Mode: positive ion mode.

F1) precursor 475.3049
475.3045	100	C28H43O6+ precursor
207.1377	26	C13H19O2+
189.1272	9	C13H17O+
171.1167	19	C13H15+
159.1166	9	C12H15+
149.1324	17	C11H17+
147.1167	24	C11H15+
133.1011	13	C10H13+
131.0856	9	C10H11+
129.0699	11	C10H9+
121.1012	14	C9H13+
119.0856	19	C9H11+
117.0701	11	C9H9+
107.0858	30	C8H11+
105.0701	28	C8H9+
97.0651	9	C6H9O+
95.0859	28	C7H11+
95.0496	19	C6H7O+
93.0703	67	C7H9+
91.0546	48	C7H7+
83.0861	11	C6H11+
83.0498	12	C5H7O+
81.0704	74	C6H9+
81.0341	8	C5H5O+
79.0548	71	C6H7+
69.0706	19	C5H9+
67.0549	67	C5H7+
55.0550	20	C4H7+
Ion formula probably C28H43O6+. Energy setting: 27.5.

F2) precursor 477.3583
459.2739	9
385.2369	8
367.2260	4
205.1222	4
165.0909	100	C10H13O2+
137.0960	12	C9H13O+
133.1010	3
125.0963	3
123.1169	4	C9H15+
121.1012	3
119.0857	6	C9H11+
109.1014	7	C8H13+
107.0858	5	C8H11+
107.0493	4	C7H7O+
105.0702	6	C8H9+
97.1016	4
95.0859	6	C7H11+
95.0496	5	C6H7O+
93.0703	7	C7H9+
91.0547	7	C7H7+
83.0861	4	C6H11+
83.0497	3
81.0705	11	C6H9+
81.0341	6	C5H5O+
79.0548	8	C6H7+
69.0706	4
67.0550	10	C5H7+
55.0551	5	C4H7+
Ion C29H49O5+, likely [M+H]+ of C29H48O5; structure open. Class: Prenol lipids. Energy setting: 27.5.

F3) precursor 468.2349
468.2353	9	C20H39NO9P+ precursor
184.0731	100	C5H15NO4P+
124.9999	20	C2H6O4P+
104.1073	3
86.0969	28	C5H12N+
71.0736	2
60.0816	6	C3H10N+
A weak lead: LPC 12:2;O2, C20H38NO9P, [M+H]+. Energy setting: 27.5.

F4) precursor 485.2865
449.2659	8	C22H42O7P+ (2 H2O lost)
393.2382	2
314.2763	5
313.2733	100	C19H37O3+ (C3H9O6P lost)
173.0210	2
155.0102	11	C3H8O5P+
145.1009	2
109.1015	6	C8H13+
105.0702	2
98.9845	19	H4O4P+
97.1015	4
95.0859	12	C7H11+
93.0704	2
85.1017	10	C6H13+
83.0861	5	C6H11+
81.0705	8	C6H9+
71.0862	17	C5H11+
69.0706	5	C5H9+
67.0550	6	C5H7+
57.0707	25	C4H9+
57.0343	5	C3H5O+
55.0551	3
A weak lead: LPG 16:0, C22H45O9P, [M+H]+. Energy setting: 27.5.

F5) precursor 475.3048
475.3049	100	C28H43O6+ precursor
207.1379	30	C13H19O2+
171.1166	23	C13H15+
161.1324	13	C12H17+
159.1166	12	C12H15+
149.1322	23	C11H17+
147.1167	29	C11H15+
133.1012	17	C10H13+
131.0854	14	C10H11+
129.0698	12	C10H9+
121.1012	19	C9H13+
119.0856	24	C9H11+
117.0701	13	C9H9+
109.1014	14	C8H13+
107.0858	38	C8H11+
105.0701	38	C8H9+
97.0652	11	C6H9O+
95.0859	40	C7H11+
95.0494	20	C6H7O+
93.0703	78	C7H9+
91.0547	55	C7H7+
83.0861	21	C6H11+
83.0497	13	C5H7O+
81.0704	81	C6H9+
79.0548	72	C6H7+
69.0706	25	C5H9+
67.0549	76	C5H7+
55.0550	25	C4H7+
Ion formula probably C28H43O6+. Energy setting: 27.5.

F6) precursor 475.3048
475.3061	100	C28H43O6+ precursor
304.2631	26
207.1376	27	C13H19O2+
171.1167	21	C13H15+
161.1323	10	C12H17+
149.1323	18	C11H17+
147.1166	28	C11H15+
133.1011	15	C10H13+
129.0698	13	C10H9+
121.1012	15	C9H13+
119.0856	23	C9H11+
117.0700	14	C9H9+
109.1014	10	C8H13+
107.0857	32	C8H11+
105.0702	37	C8H9+
97.0652	10	C6H9O+
95.0859	38	C7H11+
95.0496	23	C6H7O+
93.0703	78	C7H9+
91.0546	58	C7H7+
83.0861	15	C6H11+
83.0497	17	C5H7O+
81.0704	85	C6H9+
81.0340	13	C5H5O+
79.0548	85	C6H7+
69.0706	24	C5H9+
67.0549	81	C5H7+
55.0550	25	C4H7+
Ion formula probably C28H43O6+. Energy setting: 27.5.

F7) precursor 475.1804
293.1016	11	C15H17O6+ (C6H14O6 lost)
275.0905	2
177.0545	3
165.0909	2
149.0596	7	C9H9O2+
147.0438	3
131.0490	100	C9H7O+
127.0390	2
103.0545	21	C8H7+
97.0288	2
85.0289	4	C4H5O2+
81.0340	3
69.0342	5	C4H5O+
Tentatively O=C(C=Cc1ccccc1)OCC1OC(OCC(O)C(O)C(O)C(O)CO)C(O)C(O)C1O or a related isomer (C21H30O12, [M+H]+). Class: Fatty Acyls. Energy setting: 27.5.
Structure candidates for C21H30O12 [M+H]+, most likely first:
- 0.67 O=C(C=Cc1ccccc1)OCC1OC(OCC(O)C(O)C(O)C(O)CO)C(O)C(O)C1O
- 0.33 other

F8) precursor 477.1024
304.0530	3
303.0496	100	C15H11O7+ (C7H10O5 lost)
257.0445	3
229.0492	4	C13H9O4+
175.0601	6	C7H11O5+
165.0183	2
153.0181	4
137.0233	3
115.0391	19	C5H7O3+
97.0288	8	C5H5O2+
85.0290	5	C4H5O2+
69.0342	8	C4H5O+
57.0343	3
55.0187	9	C3H3O+
Tentatively CC(=O)OC1C(Oc2c(-c3ccc(O)c(O)c3)oc3cc(O)cc(O)c3c2=O)OC(CO)C1O or a related isomer (C22H20O12, [M+H]+). Class: Flavonoids. Energy setting: 27.5.

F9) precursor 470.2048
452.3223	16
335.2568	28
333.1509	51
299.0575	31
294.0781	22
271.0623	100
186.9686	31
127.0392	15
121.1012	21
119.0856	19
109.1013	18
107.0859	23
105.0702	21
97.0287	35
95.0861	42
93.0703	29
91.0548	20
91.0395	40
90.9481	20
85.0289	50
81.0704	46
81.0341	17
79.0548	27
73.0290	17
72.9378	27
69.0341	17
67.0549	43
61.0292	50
Small ions: 127.0392 C6H7O3+, 121.1012 C9H13+, 119.0856 C9H11+, 109.1013 C8H13+, 107.0859 C8H11+, 105.0702 C8H9+, 97.0287 C5H5O2+, 95.0861 C7H11+, 93.0703 C7H9+, 91.0548 C7H7+, 91.0395 C3H7O3+, 85.0289 C4H5O2+, 81.0704 C6H9+, 81.0341 C5H5O+, 79.0548 C6H7+, 73.0290 C3H5O2+, 69.0341 C4H5O+, 67.0549 C5H7+. Energy setting: 27.5.

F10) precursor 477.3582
459.2742	8
385.2372	8
367.2264	4
267.1589	3
193.1221	4
165.0909	100	C10H13O2+
147.1167	4
137.0959	10	C9H13O+
131.0856	3
125.0961	4
123.1170	3
119.0856	7	C9H11+
109.1014	7	C8H13+
107.0857	5	C8H11+
107.0494	4	C7H7O+
105.0702	6	C8H9+
97.1015	4
95.0859	5	C7H11+
95.0496	5	C6H7O+
93.0703	5	C7H9+
91.0547	8	C7H7+
83.0861	4	C6H11+
81.0705	13	C6H9+
81.0341	8	C5H5O+
79.0548	7	C6H7+
69.0706	7	C5H9+
67.0549	10	C5H7+
55.0550	7	C4H7+
Ion C29H49O5+, likely [M+H]+ of C29H48O5; structure open. Class: Prenol lipids. Energy setting: 27.5.

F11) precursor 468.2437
371.1695	28	C18H27O8+ (C2H11NO3 lost)
353.1586	36	C18H25O7+ (C2H13NO4 lost)
227.1275	100	C12H19O4+
209.1173	32	C12H17O3+
191.1061	25	C12H15O2+
169.0859	54	C9H13O3+
167.1066	20	C10H15O2+
165.0909	28	C10H13O2+
163.1116	53	C11H15O+
158.0812	17	C7H12NO3+
147.0442	22	C9H7O2+
145.1009	25	C11H13+
140.0706	16
137.0960	30	C9H13O+
127.0391	27	C6H7O3+
121.1012	25	C9H13+
121.0286	17	C7H5O2+
109.1015	26	C8H13+
109.0287	27	C6H5O2+
107.0857	34	C8H11+
105.0702	19	C8H9+
105.0338	25	C7H5O+
93.0704	24	C7H9+
85.0290	20	C4H5O2+
81.0704	24	C6H9+
81.0341	28	C5H5O+
69.0341	17	C4H5O+
67.0549	16	C5H7+
Ion formula probably C20H38NO11+. The call may need more than this one scan. Energy setting: 27.5.

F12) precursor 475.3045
475.3054	100	C28H43O6+ precursor
207.1376	31	C13H19O2+
189.1271	10	C13H17O+
171.1165	22	C13H15+
161.1323	10	C12H17+
159.1164	11	C12H15+
149.1324	22	C11H17+
147.1166	27	C11H15+
145.1010	10	C11H13+
133.1010	15	C10H13+
129.0698	11	C10H9+
121.1011	18	C9H13+
119.0855	22	C9H11+
117.0699	13	C9H9+
107.0857	37	C8H11+
105.0701	40	C8H9+
97.0651	12	C6H9O+
95.0858	30	C7H11+
95.0494	22	C6H7O+
93.0702	78	C7H9+
91.0546	57	C7H7+
83.0860	16	C6H11+
83.0496	13	C5H7O+
81.0704	86	C6H9+
79.0548	72	C6H7+
69.0705	23	C5H9+
67.0549	73	C5H7+
55.0550	20	C4H7+
Ion formula probably C28H43O6+. Energy setting: 27.5.

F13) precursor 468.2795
259.0809	10
241.0865	9	C15H13O3+
241.0690	7
223.0602	7	C11H11O5+
163.0600	16	C6H11O5+
163.0392	10	C9H7O3+
157.1586	62	C10H21O+
145.0494	45	C6H9O4+
133.0494	38	C5H9O4+
127.0390	33	C6H7O3+
115.0391	34	C5H7O3+
109.0286	10	C6H5O2+
105.0702	7	C8H9+
97.1015	10	C7H13+
97.0287	63	C5H5O2+
95.0860	9	C7H11+
85.0289	100	C4H5O2+
83.0861	61	C6H11+
81.0704	14	C6H9+
81.0341	9	C5H5O+
73.0291	82	C3H5O2+
69.0706	22	C5H9+
69.0342	41	C4H5O+
61.0292	15	C2H5O2+
57.0707	18	C4H9+
57.0343	19	C3H5O+
55.0550	15	C4H7+
55.0186	9	C3H3O+
Tentatively CC(C)=CCCC(C)CCOC1OC(COC2OCC(O)C(O)C2O)C(O)C(O)C1O or a related isomer (C21H38O10, [M+NH4]+). Energy setting: 27.5.
Structure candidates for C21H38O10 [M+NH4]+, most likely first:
- 0.17 CC(C)=CCCC(C)CCOC1OC(COC2OCC(O)C(O)C2O)C(O)C(O)C1O
- 0.83 other

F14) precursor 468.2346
468.2351	53	C20H39NO9P+ precursor
451.1706	7
450.2247	8	C20H37NO8P+ (H2O lost)
433.1589	7
415.1490	5
349.1380	3
331.1275	3
325.1387	14
310.1352	3
307.1284	14
289.1169	3
191.0813	37
184.0731	91	C5H15NO4P+
175.0860	3
173.0704	3
165.0911	3
137.0958	5	C9H13O+
124.9998	25	C2H6O4P+
109.1014	3
109.0287	6	C6H5O2+
104.1072	100	C5H14NO+
99.0443	4	C5H7O2+
86.0969	48	C5H12N+
85.0289	4
81.0340	11	C5H5O+
71.0736	5
69.0342	4	C4H5O+
60.0815	16	C3H10N+
A weak lead: LPC 12:2;O2, C20H38NO9P, [M+H]+. Energy setting: 27.5.

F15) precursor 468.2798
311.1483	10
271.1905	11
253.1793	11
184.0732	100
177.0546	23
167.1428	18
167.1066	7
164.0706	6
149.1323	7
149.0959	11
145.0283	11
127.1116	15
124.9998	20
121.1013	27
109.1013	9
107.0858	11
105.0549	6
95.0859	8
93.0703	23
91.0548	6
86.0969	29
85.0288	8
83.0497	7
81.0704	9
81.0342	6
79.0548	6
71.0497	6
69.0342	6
Small ions: 149.1323 C11H17+, 149.0959 C10H13O+, 127.1116 C8H15O+, 121.1013 C9H13+, 109.1013 C8H13+, 107.0858 C8H11+, 105.0549 C4H9O3+, 95.0859 C7H11+, 93.0703 C7H9+, 91.0548 C7H7+, 86.0969 C5H12N+, 85.0288 C4H5O2+, 83.0497 C5H7O+, 81.0704 C6H9+, 81.0342 C5H5O+, 79.0548 C6H7+, 71.0497 C4H7O+, 69.0342 C4H5O+. Energy setting: 27.5.

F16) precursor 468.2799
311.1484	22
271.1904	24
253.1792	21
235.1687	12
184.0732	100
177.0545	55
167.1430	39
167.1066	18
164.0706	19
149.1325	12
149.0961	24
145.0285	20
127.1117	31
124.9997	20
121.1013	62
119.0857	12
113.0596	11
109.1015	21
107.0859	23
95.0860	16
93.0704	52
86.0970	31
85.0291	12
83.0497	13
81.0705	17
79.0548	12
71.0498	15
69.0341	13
Small ions: 167.1430 C11H19O+, 149.1325 C11H17+, 149.0961 C10H13O+, 127.1117 C8H15O+, 121.1013 C9H13+, 119.0857 C9H11+, 113.0596 C6H9O2+, 109.1015 C8H13+, 107.0859 C8H11+, 95.0860 C7H11+, 93.0704 C7H9+, 86.0970 C5H12N+, 85.0291 C4H5O2+, 83.0497 C5H7O+, 81.0705 C6H9+, 79.0548 C6H7+, 71.0498 C4H7O+, 69.0341 C4H5O+. Energy setting: 27.5.

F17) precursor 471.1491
309.0963	3
148.0473	2
147.0439	100	C9H7O2+
127.0390	3
119.0493	16	C8H7O+
97.0288	3
91.0546	5	C7H7+
85.0653	4	C5H9O+
85.0289	4
69.0342	2
Composition C21H27O12+; not identified further. Energy setting: 27.5.
Structure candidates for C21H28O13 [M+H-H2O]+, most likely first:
- 0.13 O=C(C=Cc1ccc(O)cc1)OCC1OC(O)C(OC2OC(CO)C(O)C(O)C2O)C(O)C1O
- 0.07 O=C(C=Cc1ccc(O)cc1)OC1C(CO)OC(O)C(O)C1OC1OC(CO)C(O)C(O)C1O
- 0.05 O=C(C=Cc1ccc(O)cc1)OC1C(CO)OC(CO)(OC2OC(CO)C(O)C(O)C2O)C1O (in silico)
- 0.75 other

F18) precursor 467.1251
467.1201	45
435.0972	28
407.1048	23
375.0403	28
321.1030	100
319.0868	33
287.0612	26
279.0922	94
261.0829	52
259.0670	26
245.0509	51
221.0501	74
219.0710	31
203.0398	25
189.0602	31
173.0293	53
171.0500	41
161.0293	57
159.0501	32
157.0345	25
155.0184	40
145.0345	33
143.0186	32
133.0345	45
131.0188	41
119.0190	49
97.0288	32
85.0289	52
Precursor loses C2H4O2 to 407.1048. Small ions: 97.0288 C5H5O2+, 85.0289 C4H5O2+. Energy setting: 27.5.

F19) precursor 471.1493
309.0969	4	C15H17O7+ (C6H10O5 lost)
148.0473	2
147.0439	100	C9H7O2+
127.0388	3
119.0493	14	C8H7O+
97.0288	3
91.0547	5	C7H7+
85.0289	4	C4H5O2+
Composition C21H27O12+; not identified further. Class: Cinnamic acids and derivatives. Energy setting: 27.5.
Structure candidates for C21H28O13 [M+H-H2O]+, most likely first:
- 0.13 O=C(C=Cc1ccc(O)cc1)OCC1OC(O)C(OC2OC(CO)C(O)C(O)C2O)C(O)C1O
- 0.07 O=C(C=Cc1ccc(O)cc1)OC1C(CO)OC(O)C(O)C1OC1OC(CO)C(O)C(O)C1O
- 0.05 O=C(C=Cc1ccc(O)cc1)OC1C(CO)OC(CO)(OC2OC(CO)C(O)C(O)C2O)C1O (in silico)
- 0.75 other
